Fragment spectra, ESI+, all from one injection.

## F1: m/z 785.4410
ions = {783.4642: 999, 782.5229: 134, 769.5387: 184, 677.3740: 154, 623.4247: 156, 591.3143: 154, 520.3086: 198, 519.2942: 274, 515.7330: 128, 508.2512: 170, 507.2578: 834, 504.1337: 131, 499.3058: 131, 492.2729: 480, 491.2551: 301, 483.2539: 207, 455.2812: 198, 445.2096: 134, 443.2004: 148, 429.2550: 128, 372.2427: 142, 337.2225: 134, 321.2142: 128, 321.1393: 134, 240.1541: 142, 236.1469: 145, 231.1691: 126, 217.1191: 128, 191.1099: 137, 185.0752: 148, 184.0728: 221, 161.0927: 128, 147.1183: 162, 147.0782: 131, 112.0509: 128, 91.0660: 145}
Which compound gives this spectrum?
Best ion formula, uncertain: C35H61N8O12+. This spectrum alone may not be enough to confirm it. tR 8.5 min.
Assigned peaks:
504.1337 C16H22N7O12+
161.0927 C6H13N2O3+
147.1183 C11H15+
112.0509 C4H6N3O+

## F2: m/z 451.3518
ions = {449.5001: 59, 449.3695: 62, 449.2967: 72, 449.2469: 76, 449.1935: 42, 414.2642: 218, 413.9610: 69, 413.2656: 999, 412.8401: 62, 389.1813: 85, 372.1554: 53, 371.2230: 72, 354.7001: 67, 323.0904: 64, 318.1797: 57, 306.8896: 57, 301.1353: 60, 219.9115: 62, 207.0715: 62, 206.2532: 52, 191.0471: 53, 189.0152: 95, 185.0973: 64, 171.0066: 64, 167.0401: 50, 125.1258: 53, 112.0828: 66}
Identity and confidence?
Best ion formula, uncertain: C29H48NaO2+. Another ion of the same compound would help confirm this. tR 10.1 min.

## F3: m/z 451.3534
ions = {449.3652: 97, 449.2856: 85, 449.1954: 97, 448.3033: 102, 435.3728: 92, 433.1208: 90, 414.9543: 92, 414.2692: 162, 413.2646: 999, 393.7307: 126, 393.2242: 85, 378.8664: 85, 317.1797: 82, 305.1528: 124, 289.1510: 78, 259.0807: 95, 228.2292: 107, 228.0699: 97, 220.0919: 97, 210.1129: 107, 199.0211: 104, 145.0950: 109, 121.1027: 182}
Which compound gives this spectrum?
Best ion formula, uncertain: C29H48NaO2+. Another ion of the same compound would help confirm this. tR 10.2 min.

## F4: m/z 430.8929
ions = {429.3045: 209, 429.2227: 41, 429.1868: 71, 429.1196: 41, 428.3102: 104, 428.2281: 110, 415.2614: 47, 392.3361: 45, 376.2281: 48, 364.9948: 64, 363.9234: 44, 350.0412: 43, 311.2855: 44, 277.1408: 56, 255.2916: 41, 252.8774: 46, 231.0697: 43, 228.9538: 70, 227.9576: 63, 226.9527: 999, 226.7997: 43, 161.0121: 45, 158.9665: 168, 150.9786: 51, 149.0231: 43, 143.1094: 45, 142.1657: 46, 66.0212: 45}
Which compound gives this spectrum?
Reads as inorganic or metal-containing ion. A better scan would help confirm this. tR 11.1 min.

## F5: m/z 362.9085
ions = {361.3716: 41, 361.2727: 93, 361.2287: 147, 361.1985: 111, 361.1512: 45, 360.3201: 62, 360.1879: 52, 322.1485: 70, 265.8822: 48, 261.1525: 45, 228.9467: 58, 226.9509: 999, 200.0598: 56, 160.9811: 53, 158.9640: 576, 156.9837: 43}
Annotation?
Reads as inorganic or metal-containing ion. tR 11.5 min.

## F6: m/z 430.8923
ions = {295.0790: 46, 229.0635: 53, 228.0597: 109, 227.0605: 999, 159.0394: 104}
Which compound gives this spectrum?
Reads as salt cluster ion (C3H5N2O13Na5K+). A better scan would help confirm this. tR 12.2 min.

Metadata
Organism: Cyanobacteria
Mass spectrometer: maXis
Preparation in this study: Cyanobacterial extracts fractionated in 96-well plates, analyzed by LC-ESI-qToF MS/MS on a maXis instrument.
Method: LC-ESI-qToF MS/MS, maXis
Title: Cyanobacteria
MassIVE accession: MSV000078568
